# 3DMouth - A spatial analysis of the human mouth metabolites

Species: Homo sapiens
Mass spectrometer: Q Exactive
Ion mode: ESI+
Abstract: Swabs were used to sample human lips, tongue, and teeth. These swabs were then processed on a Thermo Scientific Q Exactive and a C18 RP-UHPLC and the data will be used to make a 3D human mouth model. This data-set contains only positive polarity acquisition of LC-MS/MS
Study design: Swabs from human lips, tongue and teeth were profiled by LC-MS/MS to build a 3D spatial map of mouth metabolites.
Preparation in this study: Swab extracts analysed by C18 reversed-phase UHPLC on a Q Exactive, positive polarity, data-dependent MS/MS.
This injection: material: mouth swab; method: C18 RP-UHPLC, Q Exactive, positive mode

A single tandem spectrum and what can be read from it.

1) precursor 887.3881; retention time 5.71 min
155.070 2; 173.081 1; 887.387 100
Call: C40H64NaO20+; most likely C40H64O20 as [M+Na]+. No structure assigned. Another ion of the same compound would help confirm this. (p = 0.84)
